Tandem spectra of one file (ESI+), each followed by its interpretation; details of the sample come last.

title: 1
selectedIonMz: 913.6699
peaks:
  - {Mz: 88.1133, int: 68}
  - {Mz: 599.5014, int: 35}
  - {Mz: 600.5079, int: 67}
  - {Mz: 601.5194, int: 570, annotation: "C39H69O4+"}
  - {Mz: 602.5227, int: 1000, annotation: "C41H71K+•"}
  - {Mz: 604.5364, int: 11}
  - {Mz: 613.4814, int: 21}
  - {Mz: 614.4838, int: 46}
  - {Mz: 615.5001, int: 16}
  - {Mz: 616.5031, int: 32}
  - {Mz: 878.7353, int: 18}
  - {Mz: 896.7419, int: 353}
-> Ion formula probably C57H94KO6+. Eluted at 583 s.

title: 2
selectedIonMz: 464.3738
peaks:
  - {Mz: 74.0973, int: 666, annotation: "C4H12N+"}
  - {Mz: 88.1125, int: 89, annotation: "C5H14N+"}
  - {Mz: 100.1113, int: 8}
  - {Mz: 102.1298, int: 24}
  - {Mz: 223.0641, int: 11}
  - {Mz: 343.0097, int: 24}
  - {Mz: 343.0288, int: 11}
  - {Mz: 377.1803, int: 9}
  - {Mz: 404.2002, int: 8}
  - {Mz: 429.0924, int: 15}
  - {Mz: 429.3775, int: 12}
  - {Mz: 431.0743, int: 12}
  - {Mz: 431.0913, int: 21}
  - {Mz: 447.1148, int: 33}
  - {Mz: 447.1681, int: 16}
  - {Mz: 447.3368, int: 21}
  - {Mz: 447.3587, int: 14}
  - {Mz: 464.3730, int: 1000, annotation: "C28H50NO4+ precursor"}
-> Ion formula probably C28H50NO4+. Likely class: Steroids and steroid derivatives. Eluted at 672 s.

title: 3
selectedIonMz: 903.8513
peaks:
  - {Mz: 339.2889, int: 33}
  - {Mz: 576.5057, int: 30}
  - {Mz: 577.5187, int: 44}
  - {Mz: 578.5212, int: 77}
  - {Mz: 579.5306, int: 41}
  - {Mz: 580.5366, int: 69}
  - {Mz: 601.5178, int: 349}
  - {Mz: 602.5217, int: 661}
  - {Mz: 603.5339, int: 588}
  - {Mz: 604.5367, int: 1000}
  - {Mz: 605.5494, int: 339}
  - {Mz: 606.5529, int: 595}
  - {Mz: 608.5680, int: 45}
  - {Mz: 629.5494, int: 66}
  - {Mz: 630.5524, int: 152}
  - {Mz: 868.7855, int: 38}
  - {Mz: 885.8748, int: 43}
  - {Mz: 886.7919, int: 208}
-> Ion formula probably C57H111N2O5+. Another ion of the same compound would help confirm this. Eluted at 639 s.

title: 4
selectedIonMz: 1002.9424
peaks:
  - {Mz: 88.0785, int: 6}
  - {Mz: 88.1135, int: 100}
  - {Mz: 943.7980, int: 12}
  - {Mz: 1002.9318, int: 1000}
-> Ion formula probably C64H124NO6+. A better scan would help confirm this. Eluted at 661 s.

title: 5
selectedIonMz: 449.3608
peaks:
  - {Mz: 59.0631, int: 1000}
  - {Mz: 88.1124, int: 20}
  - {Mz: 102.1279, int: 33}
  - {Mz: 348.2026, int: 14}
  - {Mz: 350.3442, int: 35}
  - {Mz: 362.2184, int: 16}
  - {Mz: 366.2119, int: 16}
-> Ion formula probably C26H50NaO4+. Another ion of the same compound would help confirm this. Eluted at 815 s.

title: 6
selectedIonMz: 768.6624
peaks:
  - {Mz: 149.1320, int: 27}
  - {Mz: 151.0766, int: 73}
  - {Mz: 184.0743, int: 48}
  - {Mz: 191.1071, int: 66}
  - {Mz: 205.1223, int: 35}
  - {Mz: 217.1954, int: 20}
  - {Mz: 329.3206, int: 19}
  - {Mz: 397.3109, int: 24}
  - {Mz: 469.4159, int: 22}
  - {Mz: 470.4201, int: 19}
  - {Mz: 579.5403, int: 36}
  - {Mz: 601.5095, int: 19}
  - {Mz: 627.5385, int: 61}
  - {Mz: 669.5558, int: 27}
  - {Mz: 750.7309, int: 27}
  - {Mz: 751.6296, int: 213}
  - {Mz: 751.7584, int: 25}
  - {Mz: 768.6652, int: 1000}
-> Ion formula probably C53H86NO2+. Eluted at 569 s.

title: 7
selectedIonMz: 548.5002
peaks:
  - {Mz: 71.0876, int: 32}
  - {Mz: 88.1119, int: 53}
  - {Mz: 102.1284, int: 60}
  - {Mz: 107.0496, int: 143, annotation: "C7H7O+"}
  - {Mz: 149.0604, int: 370, annotation: "C9H9O2+"}
  - {Mz: 163.1120, int: 44, annotation: "C11H15O+"}
  - {Mz: 167.0705, int: 174, annotation: "C9H11O3+"}
  - {Mz: 205.1186, int: 41}
  - {Mz: 219.1681, int: 32}
  - {Mz: 317.1058, int: 62}
  - {Mz: 419.3516, int: 846, annotation: "C27H47O3+"}
  - {Mz: 465.2379, int: 27}
  - {Mz: 468.3834, int: 24}
  - {Mz: 475.4130, int: 1000, annotation: "C31H55O3+"}
  - {Mz: 489.2561, int: 89}
  - {Mz: 531.3983, int: 29}
  - {Mz: 531.4802, int: 161, annotation: "C35H63O3+"}
  - {Mz: 548.5032, int: 890, annotation: "C35H66NO3+ precursor"}
-> Likely Irganox 1076, CCCCCCCCCCCCCCCCCCOC(=O)CCc1cc(C(C)(C)C)c(O)c(C(C)(C)C)c1 or a close isomer (C35H62O3, [M+NH4]+). Likely class: Fatty Acyls. Eluted at 678 s.
Ranked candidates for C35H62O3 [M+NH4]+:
- Irganox 1076, CCCCCCCCCCCCCCCCCCOC(=O)CCc1cc(C(C)(C)C)c(O)c(C(C)(C)C)c1 (43%)
- octadecyl 3-(2,3-ditert-butyl-4-hydroxyphenyl)propanoate, CCCCCCCCCCCCCCCCCCOC(=O)CCc1ccc(O)c(C(C)(C)C)c1C(C)(C)C (3%)
- not listed (54%)

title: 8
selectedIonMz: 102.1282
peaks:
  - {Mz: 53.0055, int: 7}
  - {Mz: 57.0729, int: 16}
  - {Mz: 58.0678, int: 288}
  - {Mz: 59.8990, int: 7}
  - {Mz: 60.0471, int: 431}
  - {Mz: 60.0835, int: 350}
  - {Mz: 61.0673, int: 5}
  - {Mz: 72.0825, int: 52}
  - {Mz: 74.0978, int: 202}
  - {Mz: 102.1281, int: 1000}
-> Ion formula probably C6H16N+. Eluted at 671 s.

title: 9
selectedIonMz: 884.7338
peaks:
  - {Mz: 88.1126, int: 12}
  - {Mz: 313.2723, int: 11}
  - {Mz: 337.2741, int: 11}
  - {Mz: 571.4697, int: 10}
  - {Mz: 573.4881, int: 479, annotation: "C37H65O4+"}
  - {Mz: 575.5038, int: 988, annotation: "C37H67O4+"}
  - {Mz: 587.4665, int: 26}
  - {Mz: 597.4877, int: 10}
  - {Mz: 601.5190, int: 25}
  - {Mz: 611.4653, int: 53, annotation: "C39H63O5+"}
  - {Mz: 613.4831, int: 15}
  - {Mz: 625.5167, int: 24}
  - {Mz: 849.6990, int: 28}
  - {Mz: 867.7071, int: 299, annotation: "C55H95O7+"}
  - {Mz: 884.7337, int: 1000, annotation: "C55H98NO7+ precursor"}
-> Ion formula probably C55H98NO7+. Eluted at 570 s.

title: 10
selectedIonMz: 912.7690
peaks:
  - {Mz: 88.1128, int: 47}
  - {Mz: 265.2527, int: 7}
  - {Mz: 337.2738, int: 10}
  - {Mz: 339.2897, int: 19}
  - {Mz: 575.5023, int: 32, annotation: "C37H67O4+"}
  - {Mz: 577.5182, int: 52, annotation: "C37H69O4+"}
  - {Mz: 591.4951, int: 9}
  - {Mz: 597.4838, int: 15}
  - {Mz: 599.4996, int: 39}
  - {Mz: 601.5179, int: 518, annotation: "C39H69O4+"}
  - {Mz: 603.5338, int: 499, annotation: "C39H71O4+"}
  - {Mz: 611.4704, int: 9}
  - {Mz: 613.4756, int: 45}
  - {Mz: 615.4949, int: 24}
  - {Mz: 625.5149, int: 59}
  - {Mz: 877.7291, int: 30, annotation: "C57H97O6+"}
  - {Mz: 895.7371, int: 215, annotation: "C57H99O7+"}
  - {Mz: 912.7682, int: 1000, annotation: "C57H102NO7+ precursor"}
-> Ion formula probably C57H102NO7+. Eluted at 588 s.

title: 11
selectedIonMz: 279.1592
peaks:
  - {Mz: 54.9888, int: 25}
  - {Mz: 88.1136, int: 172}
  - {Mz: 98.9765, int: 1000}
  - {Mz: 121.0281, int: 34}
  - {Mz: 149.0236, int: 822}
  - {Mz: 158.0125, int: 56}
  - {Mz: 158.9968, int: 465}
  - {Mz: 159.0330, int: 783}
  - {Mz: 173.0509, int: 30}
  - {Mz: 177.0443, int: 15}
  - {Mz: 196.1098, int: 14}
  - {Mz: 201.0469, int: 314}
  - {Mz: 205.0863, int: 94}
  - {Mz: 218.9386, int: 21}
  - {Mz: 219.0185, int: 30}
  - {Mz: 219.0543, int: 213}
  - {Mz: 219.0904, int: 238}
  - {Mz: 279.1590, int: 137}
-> Likely calcium adduct ion: CaC10H27N2O4+. Eluted at 688 s.

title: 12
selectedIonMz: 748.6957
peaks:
  - {Mz: 74.0960, int: 7}
  - {Mz: 83.0862, int: 16, annotation: "C6H11+"}
  - {Mz: 100.1125, int: 284}
  - {Mz: 204.1834, int: 5}
  - {Mz: 319.1954, int: 38}
  - {Mz: 320.1965, int: 15}
  - {Mz: 369.3522, int: 30, annotation: "C27H45+"}
  - {Mz: 370.3513, int: 42}
  - {Mz: 379.2194, int: 12}
  - {Mz: 380.2156, int: 13}
  - {Mz: 731.7115, int: 6}
  - {Mz: 731.7698, int: 9}
  - {Mz: 748.6942, int: 1000, annotation: "C51H90NO2+ precursor"}
-> Ion formula probably C51H90NO2+. Eluted at 642 s.

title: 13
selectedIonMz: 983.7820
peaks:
  - {Mz: 59.0622, int: 46}
  - {Mz: 88.1120, int: 543, annotation: "C5H14N+"}
  - {Mz: 89.1172, int: 66}
  - {Mz: 637.4880, int: 75}
  - {Mz: 639.4879, int: 43, annotation: "C43H63N2O2+"}
  - {Mz: 873.6840, int: 75}
  - {Mz: 881.7189, int: 48, annotation: "C58H93N2O4+"}
  - {Mz: 898.6926, int: 1000, annotation: "C58H92NO6+"}
  - {Mz: 901.6984, int: 237, annotation: "C57H93N2O6+"}
  - {Mz: 901.7286, int: 63, annotation: "C59H97O6+"}
  - {Mz: 923.6421, int: 89}
  - {Mz: 923.7073, int: 565}
  - {Mz: 925.7158, int: 391, annotation: "C60H95NO6+•"}
  - {Mz: 939.6951, int: 137}
  - {Mz: 948.7964, int: 43}
  - {Mz: 966.7408, int: 90}
-> Ion formula probably C63H103N2O6+. Another ion of the same compound would help confirm this. Eluted at 586 s.

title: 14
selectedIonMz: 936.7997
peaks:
  - {Mz: 102.1285, int: 11}
  - {Mz: 311.2314, int: 10}
  - {Mz: 575.5010, int: 10, annotation: "C37H67O4+"}
  - {Mz: 577.5152, int: 10}
  - {Mz: 589.5156, int: 120}
  - {Mz: 591.5295, int: 93}
  - {Mz: 615.5359, int: 42, annotation: "C40H71O4+"}
  - {Mz: 617.5440, int: 13}
  - {Mz: 623.4966, int: 11}
  - {Mz: 632.6179, int: 11}
  - {Mz: 637.5134, int: 22}
  - {Mz: 639.5336, int: 25, annotation: "C42H71O4+"}
  - {Mz: 649.5211, int: 49, annotation: "C43H69O4+"}
  - {Mz: 651.5267, int: 10}
  - {Mz: 854.7209, int: 152, annotation: "C54H96NO6+"}
  - {Mz: 918.8564, int: 16}
  - {Mz: 919.7726, int: 50, annotation: "C60H103O6+"}
  - {Mz: 936.7981, int: 1000, annotation: "C60H106NO6+ precursor"}
-> The ion is C60H106NO6+. A better scan would help confirm this. Eluted at 619 s.

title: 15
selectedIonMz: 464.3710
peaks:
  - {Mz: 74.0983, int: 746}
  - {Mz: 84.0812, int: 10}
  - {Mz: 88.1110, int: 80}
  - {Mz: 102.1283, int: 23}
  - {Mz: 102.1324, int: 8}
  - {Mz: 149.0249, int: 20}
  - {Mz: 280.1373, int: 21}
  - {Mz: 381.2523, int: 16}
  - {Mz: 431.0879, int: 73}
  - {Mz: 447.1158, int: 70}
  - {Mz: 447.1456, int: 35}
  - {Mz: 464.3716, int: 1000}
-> Ion formula probably C28H50NO4+. A better scan would help confirm this. Eluted at 648 s.

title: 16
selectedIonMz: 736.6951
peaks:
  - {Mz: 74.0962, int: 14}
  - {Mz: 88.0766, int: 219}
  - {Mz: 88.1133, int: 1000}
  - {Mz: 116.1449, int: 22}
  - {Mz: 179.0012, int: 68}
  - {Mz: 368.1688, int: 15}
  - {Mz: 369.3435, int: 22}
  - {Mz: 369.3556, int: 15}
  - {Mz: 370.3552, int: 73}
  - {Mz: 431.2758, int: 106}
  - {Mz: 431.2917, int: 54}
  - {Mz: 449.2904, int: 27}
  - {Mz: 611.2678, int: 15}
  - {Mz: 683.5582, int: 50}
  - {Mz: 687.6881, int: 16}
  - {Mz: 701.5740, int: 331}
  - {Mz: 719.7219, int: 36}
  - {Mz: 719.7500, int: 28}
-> The ion is C50H90NO2+. A better scan would help confirm this. Eluted at 642 s.

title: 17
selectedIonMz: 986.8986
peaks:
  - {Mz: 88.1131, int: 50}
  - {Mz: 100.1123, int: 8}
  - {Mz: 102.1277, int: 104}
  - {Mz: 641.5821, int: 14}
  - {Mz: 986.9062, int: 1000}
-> Ion formula probably C63H118NO6+. The selected precursor is its M+2 isotope peak. Eluted at 640 s.

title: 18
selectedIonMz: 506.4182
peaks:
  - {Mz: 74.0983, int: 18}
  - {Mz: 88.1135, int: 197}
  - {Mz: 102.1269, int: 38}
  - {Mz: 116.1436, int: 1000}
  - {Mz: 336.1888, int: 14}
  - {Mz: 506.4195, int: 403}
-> Candidate ion formulas, none certain: C31H56NO4+, score 0.31. Low-mass fragments fit 116.1436 C7H18N+. Eluted at 584 s.

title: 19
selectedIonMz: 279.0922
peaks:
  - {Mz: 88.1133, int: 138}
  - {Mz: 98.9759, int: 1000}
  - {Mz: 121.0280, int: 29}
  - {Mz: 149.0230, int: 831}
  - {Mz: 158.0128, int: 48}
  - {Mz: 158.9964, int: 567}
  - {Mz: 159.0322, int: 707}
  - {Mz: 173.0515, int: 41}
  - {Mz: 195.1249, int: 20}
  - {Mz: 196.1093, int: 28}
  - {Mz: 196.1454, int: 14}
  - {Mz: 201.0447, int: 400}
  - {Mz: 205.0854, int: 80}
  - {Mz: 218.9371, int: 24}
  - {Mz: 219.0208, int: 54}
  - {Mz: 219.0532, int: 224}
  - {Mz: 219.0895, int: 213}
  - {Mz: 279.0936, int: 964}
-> The ion is C18H16OP+. Some main peaks are unassigned, so the spectrum may be mixed. Eluted at 672 s.

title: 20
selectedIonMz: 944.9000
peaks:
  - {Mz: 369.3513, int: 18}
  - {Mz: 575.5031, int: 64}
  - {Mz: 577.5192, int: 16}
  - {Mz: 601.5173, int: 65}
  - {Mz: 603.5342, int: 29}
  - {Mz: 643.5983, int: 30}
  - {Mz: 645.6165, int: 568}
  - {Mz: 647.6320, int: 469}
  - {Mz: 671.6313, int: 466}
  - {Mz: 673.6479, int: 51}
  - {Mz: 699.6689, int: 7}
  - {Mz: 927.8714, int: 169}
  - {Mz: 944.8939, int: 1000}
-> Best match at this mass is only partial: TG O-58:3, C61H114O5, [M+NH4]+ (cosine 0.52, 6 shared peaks). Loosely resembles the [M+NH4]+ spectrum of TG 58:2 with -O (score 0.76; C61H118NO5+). Neutral losses: NH3 to 927.8714. Eluted at 686 s.

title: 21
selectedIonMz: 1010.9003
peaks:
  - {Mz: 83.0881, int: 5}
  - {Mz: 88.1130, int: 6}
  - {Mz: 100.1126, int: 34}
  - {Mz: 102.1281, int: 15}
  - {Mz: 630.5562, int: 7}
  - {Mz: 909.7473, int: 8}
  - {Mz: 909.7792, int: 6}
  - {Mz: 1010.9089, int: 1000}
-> Low-mass fragments fit 102.1281 C6H16N+, 100.1126 C6H14N+, 88.1130 C5H14N+. Eluted at 637 s.

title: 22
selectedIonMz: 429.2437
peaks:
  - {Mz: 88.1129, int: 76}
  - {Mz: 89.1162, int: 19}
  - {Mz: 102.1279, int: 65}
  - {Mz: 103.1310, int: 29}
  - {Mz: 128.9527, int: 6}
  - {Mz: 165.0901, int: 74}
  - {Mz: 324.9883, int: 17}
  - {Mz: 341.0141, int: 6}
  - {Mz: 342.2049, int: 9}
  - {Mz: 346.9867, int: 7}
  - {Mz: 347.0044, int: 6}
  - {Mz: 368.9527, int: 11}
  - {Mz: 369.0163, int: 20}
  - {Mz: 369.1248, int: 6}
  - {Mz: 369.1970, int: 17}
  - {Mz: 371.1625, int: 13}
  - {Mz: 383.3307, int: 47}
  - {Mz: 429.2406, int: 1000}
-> Low-mass fragments fit 102.1279 C6H16N+, 88.1129 C5H14N+. Eluted at 763 s.

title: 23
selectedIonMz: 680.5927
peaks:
  - {Mz: 135.1158, int: 13}
  - {Mz: 147.1178, int: 17}
  - {Mz: 161.1338, int: 23}
  - {Mz: 175.1471, int: 13}
  - {Mz: 233.2264, int: 15}
  - {Mz: 243.2120, int: 16}
  - {Mz: 277.2194, int: 11}
  - {Mz: 287.2759, int: 16}
  - {Mz: 295.2276, int: 77, annotation: "C18H31O3+"}
  - {Mz: 369.3514, int: 1000, annotation: "C27H45+"}
  - {Mz: 495.2619, int: 19}
  - {Mz: 551.3314, int: 33}
  - {Mz: 607.3782, int: 16}
  - {Mz: 607.3994, int: 27}
  - {Mz: 663.4545, int: 121}
  - {Mz: 663.5701, int: 244, annotation: "C45H75O3+"}
  - {Mz: 663.6709, int: 11}
  - {Mz: 680.5962, int: 133, annotation: "C45H78NO3+ precursor"}
-> Tentatively CCCc1oc(CCCCCCCCC(=O)OC2CCC3(C)C(=CCC4C3CCC3(C)C(C(C)CCCC(C)C)CCC43)C2)c(C)c1C or a related isomer (C45H74O3, [M+NH4]+). Likely class: Steroids and steroid derivatives. Eluted at 597 s.
Ranked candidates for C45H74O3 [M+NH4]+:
- CCCCCc1oc(CCCCCCC(=O)OC2CCC3(C)C(=CCC4C3CCC3(C)C(C(C)CCCC(C)C)CCC43)C2)c(C)c1C (14%)
- CCCc1oc(CCCCCCCCC(=O)OC2CCC3(C)C(=CCC4C3CCC3(C)C(C(C)CCCC(C)C)CCC43)C2)c(C)c1C (10%)
- not listed (76%)

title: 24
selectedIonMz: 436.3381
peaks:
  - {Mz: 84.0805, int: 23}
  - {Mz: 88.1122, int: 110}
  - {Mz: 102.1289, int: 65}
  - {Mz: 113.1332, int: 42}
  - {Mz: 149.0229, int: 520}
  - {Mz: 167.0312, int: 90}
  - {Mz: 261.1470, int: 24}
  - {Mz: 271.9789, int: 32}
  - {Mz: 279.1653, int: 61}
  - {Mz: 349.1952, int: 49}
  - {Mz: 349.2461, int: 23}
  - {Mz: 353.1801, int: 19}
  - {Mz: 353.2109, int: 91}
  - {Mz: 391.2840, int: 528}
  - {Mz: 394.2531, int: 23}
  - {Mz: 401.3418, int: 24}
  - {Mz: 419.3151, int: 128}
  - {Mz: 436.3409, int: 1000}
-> Low-mass fragments fit 113.1332 C8H17+, 88.1122 C5H14N+. Eluted at 685 s.

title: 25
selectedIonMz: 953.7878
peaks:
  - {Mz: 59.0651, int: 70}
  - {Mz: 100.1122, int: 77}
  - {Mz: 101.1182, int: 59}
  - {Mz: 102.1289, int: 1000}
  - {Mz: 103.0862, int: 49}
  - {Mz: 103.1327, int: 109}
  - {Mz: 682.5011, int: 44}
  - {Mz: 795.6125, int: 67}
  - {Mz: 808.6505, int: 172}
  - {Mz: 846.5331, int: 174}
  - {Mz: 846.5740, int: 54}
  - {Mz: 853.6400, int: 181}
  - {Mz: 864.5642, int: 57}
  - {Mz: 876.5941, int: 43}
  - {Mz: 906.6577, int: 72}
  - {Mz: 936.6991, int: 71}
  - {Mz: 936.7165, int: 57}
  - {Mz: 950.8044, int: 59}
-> Ion formula probably C59H105N2O7+. Another ion of the same compound would help confirm this. Eluted at 588 s.

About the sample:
Organism: Homo sapiens
Treatment: rest
Method: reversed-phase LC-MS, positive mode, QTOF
Clinical group: scleroderma with PAH
Material: plasma
Project: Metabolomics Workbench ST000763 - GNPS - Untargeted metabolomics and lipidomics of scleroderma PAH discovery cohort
